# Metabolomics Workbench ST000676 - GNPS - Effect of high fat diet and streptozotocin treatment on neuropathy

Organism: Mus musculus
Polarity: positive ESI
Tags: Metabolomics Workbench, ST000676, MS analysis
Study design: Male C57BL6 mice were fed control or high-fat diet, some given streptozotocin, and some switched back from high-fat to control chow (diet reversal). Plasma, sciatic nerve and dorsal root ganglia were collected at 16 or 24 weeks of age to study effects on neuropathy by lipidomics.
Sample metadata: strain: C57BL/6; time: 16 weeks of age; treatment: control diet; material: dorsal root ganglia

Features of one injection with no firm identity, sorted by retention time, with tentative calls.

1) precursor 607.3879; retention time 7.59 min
strong (>30%): 495.265 [C30H40O4P+] 551.325 [C34H48O4P+] 607.392 [precursor]
medium (5-30%): 383.140 [C22H24O4P+] 439.205 [C26H32O4P+]
weak (<5%): 327.078
Call: C38H56O4P+; most likely C38H55O4P as [M+H]+. No structure assigned. Estimated probability 0.86.
Possible structures for C38H55O4P [M+H]+ (probability): 0.16 CC(C)(C)c1ccc(OP(=O)(Oc2ccc(C(C)(C)C)cc2C(C)(C)C)Oc2ccc(C(C)(C)C)cc2C(C)(C)C)cc1 (in silico); 0.04 (2-tert-butylphenyl) bis(2,4-ditert-butylphenyl) phosphate, CC(C)(C)c1ccc(OP(=O)(Oc2ccccc2C(C)(C)C)Oc2ccc(C(C)(C)C)cc2C(C)(C)C)c(C(C)(C)C)c1; 0.80 other

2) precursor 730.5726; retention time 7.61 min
strong (>30%): 339.290 [C21H39O3+] 670.466 730.574 [precursor]
medium (5-30%): 392.291 589.547 689.440
weak (<5%): 265.257 294.313 [C20H40N+] 307.298 [C21H39O+] 364.261 367.320 [C23H43O3+] 589.575 669.460 688.459
Call: The ion is C41H81NO7P+. Likely class: Glycerophospholipids. Estimated probability 0.94.

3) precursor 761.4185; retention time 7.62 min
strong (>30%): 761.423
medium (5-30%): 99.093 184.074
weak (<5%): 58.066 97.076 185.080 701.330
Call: By mass alone: 99.093 C5H11N2+, 58.066 C3H8N+.

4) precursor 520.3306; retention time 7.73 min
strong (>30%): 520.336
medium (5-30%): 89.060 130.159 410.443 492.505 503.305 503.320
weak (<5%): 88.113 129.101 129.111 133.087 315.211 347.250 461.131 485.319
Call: Mass differences fit NH3 to 503.305. By mass alone: 130.159 C8H20N+, 129.111 C5H13N4+, 89.060 C4H9O2+, 88.113 C5H14N+. Often a marker: 89.060 (polyethylene glycol unit); isomers are possible.

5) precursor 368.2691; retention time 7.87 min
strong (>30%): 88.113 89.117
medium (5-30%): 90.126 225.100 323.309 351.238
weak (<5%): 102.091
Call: Tentative composition C21H36NO4+. What was isolated is the M+2 isotope of that ion. Estimated probability 0.56.

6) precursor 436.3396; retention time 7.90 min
strong (>30%): 149.024 [C8H5O3+] 391.280 [C24H39O4+] 436.341 [precursor]
medium (5-30%): 261.035 261.049 279.160 [C16H23O4+] 353.113 377.122 419.311 [C26H43O4+] 419.356
weak (<5%): 88.116 113.057 167.041 217.052 310.183 354.361 354.381 377.144 401.331
Call: C26H46NO4+; most likely C26H42O4 as [M+NH4]+. No structure assigned. Likely class: Benzene and substituted derivatives. This scan alone may not settle the call. Estimated probability 0.88.

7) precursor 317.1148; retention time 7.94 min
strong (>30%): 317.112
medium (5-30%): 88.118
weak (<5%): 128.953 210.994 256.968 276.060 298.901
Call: The ion is C16H22KO4+. This ion alone may not settle the call.

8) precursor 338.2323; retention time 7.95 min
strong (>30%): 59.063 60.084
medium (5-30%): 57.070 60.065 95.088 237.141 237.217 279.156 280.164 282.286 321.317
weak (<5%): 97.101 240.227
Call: Mass differences fit C3H9N to 279.156. By mass alone: 57.070 C4H9+.

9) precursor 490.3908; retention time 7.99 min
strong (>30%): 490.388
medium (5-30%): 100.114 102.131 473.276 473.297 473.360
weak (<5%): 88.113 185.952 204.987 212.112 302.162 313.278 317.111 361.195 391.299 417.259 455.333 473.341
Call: The ion is C30H52NO4+. This scan alone may not settle the call.

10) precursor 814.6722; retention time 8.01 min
strong (>30%): 634.617 [C41H80NO3+] 796.667 [C47H90NO8+]
medium (5-30%): 184.074 [C12H10NO+] 264.269 [C18H34N+] 616.608 [C41H78NO2+] 652.647 745.516 763.522
weak (<5%): 629.533 [C37H73O7+] 632.619 [C45H78N+] 634.650 [C42H84NO2+] 650.642 [C42H84NO3+]
Call: Probably HexCer 41:1;O3, C47H91NO9, as [M+H]+. Estimated probability 0.85.

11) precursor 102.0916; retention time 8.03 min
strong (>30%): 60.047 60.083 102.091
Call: Tentative composition C5H12NO+.

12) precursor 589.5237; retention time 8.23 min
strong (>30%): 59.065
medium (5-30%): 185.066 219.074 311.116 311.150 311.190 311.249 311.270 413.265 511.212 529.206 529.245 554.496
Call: Tentative composition C37H69N2O3+. This ion alone may not settle the call.

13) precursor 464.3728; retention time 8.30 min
strong (>30%): 74.098 [C4H12N+] 464.375 [precursor]
medium (5-30%): 343.013 382.405 431.087 447.107 447.132
weak (<5%): 186.166
Call: Tentative composition C28H50NO4+. Likely class: Steroids and steroid derivatives. Estimated probability 0.76.

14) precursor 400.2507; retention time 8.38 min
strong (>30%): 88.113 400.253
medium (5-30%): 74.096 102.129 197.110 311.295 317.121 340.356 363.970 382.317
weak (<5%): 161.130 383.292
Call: By mass alone: 102.129 C6H16N+, 88.113 C5H14N+, 74.096 C4H12N+.

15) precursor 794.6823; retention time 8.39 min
strong (>30%): 794.685 [precursor]
medium (5-30%): 132.138 [C7H18NO+] 264.268 [C18H34N+] 614.624 [C42H80NO+]
weak (<5%): 86.095 [C5H12N+] 616.630 632.637 [C42H82NO2+] 699.262 759.353
Call: C48H92NO7+; most likely C48H93NO8 as [M+H-H2O]+. No structure assigned. Estimated probability 0.89.
